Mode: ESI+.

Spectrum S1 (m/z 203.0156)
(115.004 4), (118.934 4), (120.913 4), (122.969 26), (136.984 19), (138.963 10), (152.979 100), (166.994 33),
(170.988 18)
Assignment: Likely inorganic or metal-containing ion. Estimated probability 0.80. Retention time: 4.9 min.

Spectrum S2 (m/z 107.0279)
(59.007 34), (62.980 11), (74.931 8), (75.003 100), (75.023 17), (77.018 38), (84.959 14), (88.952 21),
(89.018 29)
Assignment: Losses from the precursor: H2O to 89.018, CH2O to 77.018. Retention time: 4.9 min.

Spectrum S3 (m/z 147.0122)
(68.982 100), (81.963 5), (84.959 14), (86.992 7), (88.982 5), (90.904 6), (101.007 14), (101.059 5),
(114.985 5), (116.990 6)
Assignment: Likely inorganic or metal-containing ion. Estimated probability 0.80. Retention time: 4.9 min.

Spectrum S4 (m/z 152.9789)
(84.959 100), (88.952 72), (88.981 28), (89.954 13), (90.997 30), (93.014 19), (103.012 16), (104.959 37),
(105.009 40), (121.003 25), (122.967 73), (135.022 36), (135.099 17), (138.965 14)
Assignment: Likely inorganic or metal-containing ion. This scan alone may not settle the call. Estimated probability 0.78. Retention time: 5.0 min.

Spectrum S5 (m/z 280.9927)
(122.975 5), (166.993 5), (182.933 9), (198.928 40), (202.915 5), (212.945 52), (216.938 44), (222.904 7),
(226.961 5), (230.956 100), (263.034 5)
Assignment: Likely inorganic or metal-containing ion. Estimated probability 0.80. Retention time: 5.0 min.

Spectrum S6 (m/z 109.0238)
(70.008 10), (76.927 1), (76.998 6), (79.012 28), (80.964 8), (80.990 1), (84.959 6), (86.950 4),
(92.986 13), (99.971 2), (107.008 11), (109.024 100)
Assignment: Losses from the precursor: CH2O to 79.012, CH4O to 76.998. Retention time: 5.2 min.

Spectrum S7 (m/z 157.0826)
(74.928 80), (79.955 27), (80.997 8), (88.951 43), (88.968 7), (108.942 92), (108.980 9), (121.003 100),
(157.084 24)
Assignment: Best ion formula, uncertain: C6H14NaO3+. Another ion of the same compound would help confirm this. Some main peaks are unassigned, so the spectrum may be mixed. Retention time: 5.2 min.

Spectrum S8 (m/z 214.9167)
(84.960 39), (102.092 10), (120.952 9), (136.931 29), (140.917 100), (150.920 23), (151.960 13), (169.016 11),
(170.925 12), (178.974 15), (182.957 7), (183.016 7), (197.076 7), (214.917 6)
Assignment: Likely inorganic or metal-containing ion. Estimated probability 0.80. Retention time: 5.3 min.

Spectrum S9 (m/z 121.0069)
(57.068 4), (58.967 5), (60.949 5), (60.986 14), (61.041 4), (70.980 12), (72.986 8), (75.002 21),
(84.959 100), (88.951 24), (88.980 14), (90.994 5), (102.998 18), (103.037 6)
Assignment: Likely inorganic or metal-containing ion. Estimated probability 0.80. Retention time: 5.3 min.

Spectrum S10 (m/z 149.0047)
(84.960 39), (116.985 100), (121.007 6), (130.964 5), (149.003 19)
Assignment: Likely inorganic or metal-containing ion. Estimated probability 0.80. Retention time: 5.3 min.

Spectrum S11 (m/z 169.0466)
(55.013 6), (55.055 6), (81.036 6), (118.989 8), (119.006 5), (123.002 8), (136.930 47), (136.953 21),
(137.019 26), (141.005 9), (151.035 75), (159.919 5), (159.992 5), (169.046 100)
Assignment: Losses from the precursor: H2O to 151.035, CH4O to 137.019. Retention time: 5.3 min.

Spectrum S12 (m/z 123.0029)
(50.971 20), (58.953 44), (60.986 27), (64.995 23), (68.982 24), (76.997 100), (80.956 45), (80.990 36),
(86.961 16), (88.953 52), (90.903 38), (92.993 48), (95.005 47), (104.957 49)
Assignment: Likely inorganic or metal-containing ion. This scan alone may not settle the call. Estimated probability 0.72. Retention time: 5.3 min.

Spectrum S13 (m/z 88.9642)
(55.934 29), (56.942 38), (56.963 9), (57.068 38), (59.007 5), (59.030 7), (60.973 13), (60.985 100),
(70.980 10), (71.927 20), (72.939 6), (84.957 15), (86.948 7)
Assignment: Likely inorganic or metal-containing ion. Estimated probability 0.80. Retention time: 5.4 min.

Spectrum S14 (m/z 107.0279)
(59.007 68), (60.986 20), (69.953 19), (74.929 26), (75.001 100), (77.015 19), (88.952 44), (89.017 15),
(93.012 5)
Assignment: Losses from the precursor: H2O to 89.017, CH4O to 75.001, C2H6O to 60.986. Retention time: 5.5 min.

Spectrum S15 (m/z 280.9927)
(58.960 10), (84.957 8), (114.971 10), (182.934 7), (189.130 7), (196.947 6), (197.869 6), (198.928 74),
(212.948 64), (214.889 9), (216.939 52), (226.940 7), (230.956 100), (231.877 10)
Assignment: Likely inorganic or metal-containing ion. Estimated probability 0.80. Retention time: 5.6 min.

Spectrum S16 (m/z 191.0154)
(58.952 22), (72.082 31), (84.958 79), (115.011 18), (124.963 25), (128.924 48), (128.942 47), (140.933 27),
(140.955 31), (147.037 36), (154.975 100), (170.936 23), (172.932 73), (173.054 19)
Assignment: Unassigned. Retention time: 5.6 min.

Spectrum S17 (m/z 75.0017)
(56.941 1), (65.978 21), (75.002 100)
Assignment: Best ion formula, uncertain: CH3N2S+. Another ion of the same compound would help confirm this. Retention time: 5.7 min.

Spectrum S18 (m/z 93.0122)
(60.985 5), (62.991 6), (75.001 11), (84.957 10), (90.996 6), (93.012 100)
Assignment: Best ion formula, uncertain: CH5N2OS+. This scan alone may not settle the call. Retention time: 5.8 min.

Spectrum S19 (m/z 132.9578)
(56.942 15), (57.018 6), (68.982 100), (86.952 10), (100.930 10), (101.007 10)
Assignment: Likely inorganic or metal-containing ion. Estimated probability 0.80. Retention time: 5.8 min.

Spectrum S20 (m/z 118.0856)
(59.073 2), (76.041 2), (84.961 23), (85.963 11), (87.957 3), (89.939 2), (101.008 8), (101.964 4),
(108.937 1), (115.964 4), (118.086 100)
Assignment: Likely inorganic or metal-containing ion. Estimated probability 0.80. Retention time: 5.9 min.

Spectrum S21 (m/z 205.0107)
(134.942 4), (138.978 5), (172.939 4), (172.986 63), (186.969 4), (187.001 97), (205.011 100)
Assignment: Candidate ion formulas, none certain: C3H10O8P+, score 0.60; C8H6NaO5+, score 0.09. Top candidate: [M+H]+ of C3H9O8P. Under C3H10O8P+: peaks explained: 187.001 C3H8O7P+, 172.986 C2H6O7P+, 138.978 C2H4O5P+. Retention time: 5.9 min.

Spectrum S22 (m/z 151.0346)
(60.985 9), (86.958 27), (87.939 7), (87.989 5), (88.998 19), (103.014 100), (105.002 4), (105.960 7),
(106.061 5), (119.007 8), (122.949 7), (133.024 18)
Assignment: Losses from the precursor: H2O to 133.024. Candidate ion formulas, none certain: C3H7N2O5+, score 0.45. Retention time: 5.9 min.

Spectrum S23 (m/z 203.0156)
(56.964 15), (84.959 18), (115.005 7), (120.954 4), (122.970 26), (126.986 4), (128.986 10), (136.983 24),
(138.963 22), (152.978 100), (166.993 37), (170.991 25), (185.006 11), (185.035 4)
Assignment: Likely inorganic or metal-containing ion. Estimated probability 0.80. Retention time: 6.0 min.

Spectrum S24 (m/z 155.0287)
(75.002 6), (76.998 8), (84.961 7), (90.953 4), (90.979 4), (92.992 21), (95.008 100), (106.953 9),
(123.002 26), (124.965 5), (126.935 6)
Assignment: Losses from the precursor: CH4O to 123.002, C2H4O2 to 95.008. Retention time: 6.0 min.

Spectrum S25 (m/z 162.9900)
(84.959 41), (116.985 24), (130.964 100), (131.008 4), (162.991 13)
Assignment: Likely inorganic or metal-containing ion. Estimated probability 0.80. Retention time: 6.1 min.

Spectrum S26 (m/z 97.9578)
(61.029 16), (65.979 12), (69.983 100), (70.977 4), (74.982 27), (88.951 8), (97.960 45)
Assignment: Likely inorganic or metal-containing ion. Estimated probability 0.80. Retention time: 6.2 min.

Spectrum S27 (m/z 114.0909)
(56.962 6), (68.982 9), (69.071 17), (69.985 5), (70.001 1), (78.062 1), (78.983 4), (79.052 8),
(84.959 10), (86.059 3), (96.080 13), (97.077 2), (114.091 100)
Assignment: C6H12NO+; most likely C6H11NO as [M+H]+. No structure assigned. Retention time: 6.2 min.

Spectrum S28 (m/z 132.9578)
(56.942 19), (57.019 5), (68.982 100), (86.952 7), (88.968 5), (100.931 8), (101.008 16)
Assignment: Likely inorganic or metal-containing ion. Estimated probability 0.80. Retention time: 6.3 min.

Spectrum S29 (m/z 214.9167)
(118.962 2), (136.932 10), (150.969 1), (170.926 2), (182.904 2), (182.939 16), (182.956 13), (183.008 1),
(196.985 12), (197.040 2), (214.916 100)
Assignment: Likely inorganic or metal-containing ion. Estimated probability 0.80. Retention time: 6.3 min.

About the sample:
Instrument: 6545 Q-TOF LC/MS
Run type: blank
Dataset: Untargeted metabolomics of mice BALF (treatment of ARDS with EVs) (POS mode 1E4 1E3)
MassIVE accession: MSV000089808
